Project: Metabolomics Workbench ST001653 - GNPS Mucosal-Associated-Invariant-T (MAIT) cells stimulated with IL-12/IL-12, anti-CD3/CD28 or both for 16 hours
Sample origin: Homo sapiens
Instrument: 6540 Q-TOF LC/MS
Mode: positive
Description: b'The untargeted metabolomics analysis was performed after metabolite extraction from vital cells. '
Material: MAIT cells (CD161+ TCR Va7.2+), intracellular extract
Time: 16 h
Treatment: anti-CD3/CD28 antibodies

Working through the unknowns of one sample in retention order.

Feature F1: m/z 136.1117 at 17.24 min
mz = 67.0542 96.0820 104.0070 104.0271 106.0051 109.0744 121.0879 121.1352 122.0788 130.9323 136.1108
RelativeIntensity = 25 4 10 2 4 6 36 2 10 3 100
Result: Composition C9H14N+; not identified further. A better scan would help confirm this.
Peaks: 67.0542: C5H7+ | 121.0879: C8H11N+• | 136.1108: C9H14N+ precursor

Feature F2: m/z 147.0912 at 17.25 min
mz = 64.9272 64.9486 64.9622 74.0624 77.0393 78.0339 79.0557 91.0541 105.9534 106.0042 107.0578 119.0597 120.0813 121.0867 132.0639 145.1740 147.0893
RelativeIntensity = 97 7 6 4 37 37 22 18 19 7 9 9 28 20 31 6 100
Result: No confident match or formula.

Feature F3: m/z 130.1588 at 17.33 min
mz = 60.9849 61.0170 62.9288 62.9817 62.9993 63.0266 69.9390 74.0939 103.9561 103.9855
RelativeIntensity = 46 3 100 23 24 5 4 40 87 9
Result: Best ion formula, uncertain: C8H20N+. A better scan would help confirm this. Some main peaks are unassigned, so the spectrum may be mixed.

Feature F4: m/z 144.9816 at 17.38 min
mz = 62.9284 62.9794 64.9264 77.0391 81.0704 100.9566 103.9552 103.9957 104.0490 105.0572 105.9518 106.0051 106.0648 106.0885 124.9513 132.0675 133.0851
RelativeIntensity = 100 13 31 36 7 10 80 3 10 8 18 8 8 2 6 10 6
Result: Likely inorganic or metal-containing ion.

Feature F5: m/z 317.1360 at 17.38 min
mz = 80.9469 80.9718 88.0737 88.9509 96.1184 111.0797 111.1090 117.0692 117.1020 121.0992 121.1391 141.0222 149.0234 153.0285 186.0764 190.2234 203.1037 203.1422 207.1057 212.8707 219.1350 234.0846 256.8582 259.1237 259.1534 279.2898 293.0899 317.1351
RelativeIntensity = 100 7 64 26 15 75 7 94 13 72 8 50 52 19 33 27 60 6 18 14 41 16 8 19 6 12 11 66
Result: Best ion formula, uncertain: C16H22NaO5+.

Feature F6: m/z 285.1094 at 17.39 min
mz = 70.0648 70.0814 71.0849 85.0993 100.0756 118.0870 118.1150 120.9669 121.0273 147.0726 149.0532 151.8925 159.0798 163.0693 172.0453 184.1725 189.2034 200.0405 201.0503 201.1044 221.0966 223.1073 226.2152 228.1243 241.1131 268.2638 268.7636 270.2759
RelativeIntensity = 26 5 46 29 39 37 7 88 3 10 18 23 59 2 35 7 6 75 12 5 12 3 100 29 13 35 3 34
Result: Unassigned.

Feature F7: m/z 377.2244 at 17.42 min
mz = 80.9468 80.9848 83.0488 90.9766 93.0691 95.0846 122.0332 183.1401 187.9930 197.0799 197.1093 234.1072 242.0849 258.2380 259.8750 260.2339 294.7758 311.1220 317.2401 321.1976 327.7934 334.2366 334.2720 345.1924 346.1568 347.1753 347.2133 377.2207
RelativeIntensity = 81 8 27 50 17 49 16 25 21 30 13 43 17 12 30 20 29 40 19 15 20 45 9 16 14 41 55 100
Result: Precursor loses CH2O to 347.2133.

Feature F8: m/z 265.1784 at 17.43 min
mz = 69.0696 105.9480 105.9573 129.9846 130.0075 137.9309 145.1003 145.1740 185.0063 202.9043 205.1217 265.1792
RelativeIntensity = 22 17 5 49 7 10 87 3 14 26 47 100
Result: No confident match or formula.

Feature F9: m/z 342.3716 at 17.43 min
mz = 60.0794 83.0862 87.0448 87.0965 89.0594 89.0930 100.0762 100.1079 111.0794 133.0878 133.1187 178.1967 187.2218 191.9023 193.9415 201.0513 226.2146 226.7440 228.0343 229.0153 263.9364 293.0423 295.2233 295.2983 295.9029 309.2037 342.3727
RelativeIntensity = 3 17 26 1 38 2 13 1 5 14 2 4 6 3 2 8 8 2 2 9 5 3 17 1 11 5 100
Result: Not annotated.

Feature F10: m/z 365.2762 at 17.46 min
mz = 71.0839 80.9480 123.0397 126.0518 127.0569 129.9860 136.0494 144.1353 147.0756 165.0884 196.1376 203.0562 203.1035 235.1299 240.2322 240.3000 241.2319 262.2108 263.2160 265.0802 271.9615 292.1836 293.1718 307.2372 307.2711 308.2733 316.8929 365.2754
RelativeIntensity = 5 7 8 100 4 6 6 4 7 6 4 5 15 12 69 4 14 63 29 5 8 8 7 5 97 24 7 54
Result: Likely Lauramidopropyl betaine, CCCCCCCCCCCC(=O)NCCC[N+](C)(C)CC(=O)[O-] or a close isomer (C19H38N2O3, [M+Na]+). Likely class: Carboxylic acids and derivatives. Another ion of the same compound would help confirm this.
Peaks: 126.0518: C4H9NNaO2+ | 147.0756: C5H11N2O3+ | 165.0884: C8H14NaO2+ | 235.1299: C12H20NaO3+ | 240.2322: C15H30NO+ | 307.2711: C17H36N2NaO+ | 365.2754: C19H38N2NaO3+ precursor

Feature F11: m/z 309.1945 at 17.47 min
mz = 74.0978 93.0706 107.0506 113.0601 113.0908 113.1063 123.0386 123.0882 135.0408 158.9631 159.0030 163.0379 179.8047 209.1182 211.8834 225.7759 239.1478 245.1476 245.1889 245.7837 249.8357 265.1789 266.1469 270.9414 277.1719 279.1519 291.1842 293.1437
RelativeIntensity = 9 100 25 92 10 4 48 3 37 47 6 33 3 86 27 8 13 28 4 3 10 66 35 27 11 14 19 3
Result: Precursor loses H2O to 291.1842.

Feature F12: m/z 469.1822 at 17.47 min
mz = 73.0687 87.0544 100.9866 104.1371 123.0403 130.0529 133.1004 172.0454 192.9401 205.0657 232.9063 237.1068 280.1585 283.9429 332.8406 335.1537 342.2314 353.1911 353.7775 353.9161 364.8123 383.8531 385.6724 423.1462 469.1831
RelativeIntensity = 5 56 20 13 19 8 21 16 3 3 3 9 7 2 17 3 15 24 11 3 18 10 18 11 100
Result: Best ion formula, uncertain: C24H30NaO8+. A better scan would help confirm this.

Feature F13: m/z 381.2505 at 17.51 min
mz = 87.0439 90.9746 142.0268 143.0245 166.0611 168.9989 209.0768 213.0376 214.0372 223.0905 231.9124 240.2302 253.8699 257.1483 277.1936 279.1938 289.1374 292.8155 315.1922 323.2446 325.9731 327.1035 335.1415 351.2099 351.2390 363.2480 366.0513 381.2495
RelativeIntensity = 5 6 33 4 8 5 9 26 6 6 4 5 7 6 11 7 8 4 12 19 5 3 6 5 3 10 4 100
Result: Precursor loses C2H8NO4P to 240.2302.

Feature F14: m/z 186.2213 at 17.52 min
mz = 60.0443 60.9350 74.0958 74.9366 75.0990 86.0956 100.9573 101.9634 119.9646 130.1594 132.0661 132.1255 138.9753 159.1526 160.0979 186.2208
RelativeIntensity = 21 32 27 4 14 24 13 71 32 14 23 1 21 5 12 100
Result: Composition C12H28N+; not identified further. Some main peaks are unassigned, so the spectrum may be mixed.

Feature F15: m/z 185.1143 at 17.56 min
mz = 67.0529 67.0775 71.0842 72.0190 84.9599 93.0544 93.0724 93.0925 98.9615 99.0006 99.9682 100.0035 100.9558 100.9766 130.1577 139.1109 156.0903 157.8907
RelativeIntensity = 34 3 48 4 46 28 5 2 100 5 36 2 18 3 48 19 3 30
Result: Unassigned.

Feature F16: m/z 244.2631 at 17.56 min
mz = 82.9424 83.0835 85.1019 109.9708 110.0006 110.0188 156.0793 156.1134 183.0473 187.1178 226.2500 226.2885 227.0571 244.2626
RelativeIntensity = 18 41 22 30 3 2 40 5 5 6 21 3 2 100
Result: Composition C15H34NO+; not identified further. A better scan would help confirm this.

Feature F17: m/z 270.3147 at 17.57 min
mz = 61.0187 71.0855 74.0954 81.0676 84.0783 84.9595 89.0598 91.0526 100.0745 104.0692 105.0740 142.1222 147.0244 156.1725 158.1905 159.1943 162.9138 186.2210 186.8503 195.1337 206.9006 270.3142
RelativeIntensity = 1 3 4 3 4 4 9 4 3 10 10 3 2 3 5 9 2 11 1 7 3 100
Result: Composition C18H40N+; not identified further.

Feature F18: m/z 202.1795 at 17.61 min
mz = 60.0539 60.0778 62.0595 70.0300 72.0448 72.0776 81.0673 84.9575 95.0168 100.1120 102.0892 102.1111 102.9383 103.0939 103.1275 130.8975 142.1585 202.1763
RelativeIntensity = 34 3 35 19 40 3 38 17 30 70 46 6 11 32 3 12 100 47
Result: C11H24NO2+; most likely C11H23NO2 as [M+H]+. No structure assigned.
Peaks: 62.0595: C2H8NO+ | 72.0448: C3H6NO+ | 100.1120: C6H14N+ | 142.1585: C9H20N+
Structure candidates for C11H23NO2 [M+H]+, most likely first: 4-Hydroxy-1-(2-hydroxyethyl)-2,2,6,6-tetramethylpiperidine, CC1(C)CC(O)CC(C)(C)N1CCO, p=0.12 | something else, p=0.88

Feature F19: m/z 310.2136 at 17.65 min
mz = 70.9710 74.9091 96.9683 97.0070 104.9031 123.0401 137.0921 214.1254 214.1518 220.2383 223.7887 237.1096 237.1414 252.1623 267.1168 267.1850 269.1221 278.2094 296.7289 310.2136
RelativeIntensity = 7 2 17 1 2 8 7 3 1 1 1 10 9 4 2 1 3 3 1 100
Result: Best ion formula, uncertain: C16H33KNO2+. Another ion of the same compound would help confirm this.
